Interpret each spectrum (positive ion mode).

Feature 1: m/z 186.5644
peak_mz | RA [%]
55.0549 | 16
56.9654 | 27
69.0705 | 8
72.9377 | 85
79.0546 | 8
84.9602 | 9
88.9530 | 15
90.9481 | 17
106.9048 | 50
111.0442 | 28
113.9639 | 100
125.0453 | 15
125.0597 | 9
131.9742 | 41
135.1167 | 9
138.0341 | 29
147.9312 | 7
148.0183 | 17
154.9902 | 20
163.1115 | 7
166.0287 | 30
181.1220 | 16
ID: No formula scored well. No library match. RT 11.1 min.

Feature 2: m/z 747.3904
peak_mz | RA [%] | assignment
55.0549 | 3 | C4H7+
57.0341 | 3 | C3H5O+
61.0291 | 6 | C2H5O2+
67.0548 | 7 | C5H7+
69.0341 | 4 | C4H5O+
73.0289 | 3 | C3H5O2+
79.0548 | 8 | C6H7+
81.0340 | 6 | C5H5O+
81.0704 | 9 | C6H9+
85.0289 | 3 | C4H5O2+
91.0547 | 14 | C7H7+
93.0702 | 3 | C7H9+
95.0860 | 3 | C7H11+
97.0287 | 4 | C5H5O2+
105.0702 | 8 | C8H9+
133.1012 | 3 | C10H13+
333.2025 | 8 | 
437.1777 | 43 | C20H30NaO9+
465.2098 | 5 | C22H34NaO9+
523.2502 | 6 | 
551.2822 | 21 | C27H44NaO10+
747.3918 | 100 | precursor
ID: Tentative composition C38H60NaO13+. RT 12.6 min.

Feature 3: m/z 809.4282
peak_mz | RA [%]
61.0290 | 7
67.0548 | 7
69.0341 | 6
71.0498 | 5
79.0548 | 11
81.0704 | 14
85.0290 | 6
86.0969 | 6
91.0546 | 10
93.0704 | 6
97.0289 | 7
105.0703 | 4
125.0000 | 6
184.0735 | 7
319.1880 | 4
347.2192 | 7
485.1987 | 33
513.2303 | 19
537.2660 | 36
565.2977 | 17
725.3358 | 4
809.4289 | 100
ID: Fragments with one fitting formula: 105.0703 C8H9+, 97.0289 C5H5O2+, 93.0704 C7H9+, 91.0546 C7H7+, 86.0969 C5H12N+, 85.0290 C4H5O2+, 81.0704 C6H9+, 79.0548 C6H7+, 71.0498 C4H7O+, 69.0341 C4H5O+, 67.0548 C5H7+, 61.0290 C2H5O2+. Possible markers: 91.0546 (benzyl or tropylium). No formula scored well. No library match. RT 12.8 min.

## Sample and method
Sample origin: Arabidopsis thaliana
Acquired on: Q Exactive
Study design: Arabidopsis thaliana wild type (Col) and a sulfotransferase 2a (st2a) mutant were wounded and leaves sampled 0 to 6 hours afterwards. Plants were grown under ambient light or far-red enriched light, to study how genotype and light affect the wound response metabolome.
Genotype: wild type (Col)
Material: leaves
Method: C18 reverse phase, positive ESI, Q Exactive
Time: 0 h after wounding
Treatment: wounding
Extract: methanol-water (1:1)
Setting: far-red enriched light
Title: Athaliana WT mutant 0-6h positive mode
